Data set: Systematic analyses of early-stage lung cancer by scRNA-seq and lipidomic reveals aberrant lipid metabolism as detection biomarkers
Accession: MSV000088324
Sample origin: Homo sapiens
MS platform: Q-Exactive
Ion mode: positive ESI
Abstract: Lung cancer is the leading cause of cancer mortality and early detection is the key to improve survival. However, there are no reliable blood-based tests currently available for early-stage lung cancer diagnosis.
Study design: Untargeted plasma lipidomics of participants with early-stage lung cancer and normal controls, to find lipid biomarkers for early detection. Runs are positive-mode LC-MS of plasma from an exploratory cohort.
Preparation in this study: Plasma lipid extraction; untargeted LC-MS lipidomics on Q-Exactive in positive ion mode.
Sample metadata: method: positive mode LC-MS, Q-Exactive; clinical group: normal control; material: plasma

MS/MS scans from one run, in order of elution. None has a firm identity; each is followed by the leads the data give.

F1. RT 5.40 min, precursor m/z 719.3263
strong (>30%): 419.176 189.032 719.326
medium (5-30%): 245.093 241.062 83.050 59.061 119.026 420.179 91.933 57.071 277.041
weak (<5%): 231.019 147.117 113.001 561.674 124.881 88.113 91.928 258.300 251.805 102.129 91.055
Low-mass fragments fit 59.061 C2H7N2+, 57.071 C4H9+.

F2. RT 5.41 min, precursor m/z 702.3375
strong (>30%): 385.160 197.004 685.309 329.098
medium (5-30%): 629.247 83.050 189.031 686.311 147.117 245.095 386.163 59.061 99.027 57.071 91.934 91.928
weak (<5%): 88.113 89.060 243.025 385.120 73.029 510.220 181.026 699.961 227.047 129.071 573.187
Formula candidates: C40H46F2N3O6+ (94% of fragment height); C34H48N5O11+ (90% of fragment height). Under C40H46F2N3O6+: main product ions: 685.309 C40H43F2N2O6+, 629.247 C36H35F2N2O6+, 147.117 C11H15+, 99.027 C2H5F2O2+, 83.050 C5H7O+, 59.061 C2H7N2+, 57.071 C4H9+.

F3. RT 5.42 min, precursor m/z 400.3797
strong (>30%): 101.060 [C5H9O2+] 400.379 [C24H50NO3+ precursor]
medium (5-30%): 59.050 [C3H7O+] 91.933 144.102 [C7H14NO2+] 59.061
weak (<5%): 58.066
Tentative composition C24H50NO3+. Estimated probability 0.50.

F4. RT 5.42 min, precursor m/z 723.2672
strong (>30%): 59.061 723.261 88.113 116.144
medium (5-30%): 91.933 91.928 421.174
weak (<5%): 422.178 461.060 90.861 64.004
Low-mass fragments fit 116.144 C7H18N+, 88.113 C5H14N+, 59.061 C2H7N2+.

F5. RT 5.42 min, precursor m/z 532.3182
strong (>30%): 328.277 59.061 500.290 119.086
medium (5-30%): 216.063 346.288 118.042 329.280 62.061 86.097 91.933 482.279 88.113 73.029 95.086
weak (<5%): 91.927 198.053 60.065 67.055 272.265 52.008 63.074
Formula candidates: C32H42N3O4+ (82% of fragment height). Low-mass fragments fit 119.086 C9H11+, 95.086 C7H11+, 88.113 C5H14N+, 86.097 C5H12N+, 73.029 C3H5O2+, 62.061 C2H8NO+, 59.061 C2H7N2+.

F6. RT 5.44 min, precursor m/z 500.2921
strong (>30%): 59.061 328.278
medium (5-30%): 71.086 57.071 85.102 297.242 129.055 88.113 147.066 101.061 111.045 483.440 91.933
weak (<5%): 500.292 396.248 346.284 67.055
Formula candidates: C31H38N3O3+ (89% of fragment height). Low-mass fragments fit 88.113 C5H14N+, 85.102 C6H13+, 71.086 C5H11+, 59.061 C2H7N2+, 57.071 C4H9+.

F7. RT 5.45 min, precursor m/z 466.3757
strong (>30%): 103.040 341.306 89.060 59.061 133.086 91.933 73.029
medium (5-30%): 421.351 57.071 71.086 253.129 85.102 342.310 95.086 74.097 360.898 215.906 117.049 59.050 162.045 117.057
Formula candidates: C24H52NO7+ (72% of fragment height). Low-mass fragments fit 103.040 C4H7O3+, 95.086 C7H11+, 89.060 C4H9O2+, 85.102 C6H13+, 74.097 C4H12N+, 73.029 C3H5O2+, 71.086 C5H11+, 59.061 C2H7N2+, 59.050 C3H7O+, 57.071 C4H9+.

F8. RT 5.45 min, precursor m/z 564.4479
strong (>30%): 309.279 [C20H37O2+] 59.061
medium (5-30%): 88.113 310.282 69.071 [C5H9+] 89.061
weak (<5%): 91.933 133.086 328.083 83.086 106.957 94.006
[M+NH4]+ of C30H58O8; probably CCCCCCCCC=CCCCCCCCC(=O)OCCOCCOCCOCCOCCOCCO or a near isomer. Likely class: Fatty Acyls. Estimated probability 0.70.
Structure candidates for C30H58O8 [M+NH4]+, most likely first: CCCCCCCCC=CCCCCCCCC(=O)OCCOCCOCCOCCOCCOCCO 0.70 | none of these 0.30

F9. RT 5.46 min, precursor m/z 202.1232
strong (>30%): 202.123 [C13H16NO+ precursor] 174.092 [C11H12NO+ (C2H4 lost)]
weak (<5%): 175.095 173.084 145.089
[M+H]+ of C13H15NO; best candidate, uncertain: 6-ethoxy-2,4-dimethylquinoline, CCOc1ccc2nc(C)cc(C)c2c1. Estimated probability 0.66.
Structure candidates for C13H15NO [M+H]+, most likely first: 6-ethoxy-2,4-dimethylquinoline, CCOc1ccc2nc(C)cc(C)c2c1 0.66 | none of these 0.34

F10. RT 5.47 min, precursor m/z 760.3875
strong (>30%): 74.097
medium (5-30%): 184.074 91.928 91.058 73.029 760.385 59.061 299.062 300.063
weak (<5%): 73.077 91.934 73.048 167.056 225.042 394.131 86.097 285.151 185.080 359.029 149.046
Low-mass fragments fit 74.097 C4H12N+, 73.029 C3H5O2+, 59.061 C2H7N2+.

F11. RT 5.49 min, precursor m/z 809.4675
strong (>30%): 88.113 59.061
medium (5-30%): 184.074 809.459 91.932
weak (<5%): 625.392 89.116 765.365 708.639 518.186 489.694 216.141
Low-mass fragments fit 88.113 C5H14N+, 59.061 C2H7N2+.

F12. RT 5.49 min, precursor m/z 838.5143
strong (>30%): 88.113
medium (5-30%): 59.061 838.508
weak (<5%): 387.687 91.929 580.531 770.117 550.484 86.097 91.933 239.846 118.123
Low-mass fragments fit 88.113 C5H14N+, 59.061 C2H7N2+.

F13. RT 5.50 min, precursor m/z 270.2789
strong (>30%): 270.280 [C17H36NO+ precursor] 91.930
medium (5-30%): 95.086 [C7H11+] 74.061 [C3H8NO+] 175.148 109.102 [C8H13+] 71.086 [C5H11+] 57.071 [C4H9+] 81.071 [C6H9+]
weak (<5%): 193.159 67.055 [C5H7+] 179.838 181.023 55.055 [C4H7+] 61.927
C17H36NO+; most likely C17H35NO as [M+H]+. No structure assigned. Estimated probability 0.83.

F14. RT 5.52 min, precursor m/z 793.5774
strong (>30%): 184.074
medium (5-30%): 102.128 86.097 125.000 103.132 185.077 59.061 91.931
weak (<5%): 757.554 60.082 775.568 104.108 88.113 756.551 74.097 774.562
Low-mass fragments fit 102.128 C6H16N+, 86.097 C5H12N+, 59.061 C2H7N2+.

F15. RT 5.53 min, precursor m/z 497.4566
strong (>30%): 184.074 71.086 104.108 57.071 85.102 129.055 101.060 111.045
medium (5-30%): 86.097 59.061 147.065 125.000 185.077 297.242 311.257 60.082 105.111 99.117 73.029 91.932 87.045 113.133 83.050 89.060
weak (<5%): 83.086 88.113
Low-mass fragments fit 113.133 C8H17+, 104.108 C5H14NO+, 99.117 C7H15+, 89.060 C4H9O2+, 87.045 C4H7O2+, 86.097 C5H12N+, 85.102 C6H13+, 73.029 C3H5O2+, 71.086 C5H11+, 60.082 C3H10N+, 59.061 C2H7N2+, 57.071 C4H9+.

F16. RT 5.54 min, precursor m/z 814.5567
strong (>30%): 631.493 814.558 [C42H82NNaO10P+ precursor] 86.097 [C5H12N+] 632.495
medium (5-30%): 755.485 [C39H73NaO10P+ (C3H9N lost)] 59.061 146.982 [C2H5NaO4P+] 91.933 184.074 756.486 91.927
weak (<5%): 71.074 81.071 95.086 83.086 88.112 57.071 225.135 352.949 155.082 69.071 71.070
Probably PC 34:1;O2, C42H82NO10P, as [M+Na]+. Estimated probability 0.79.
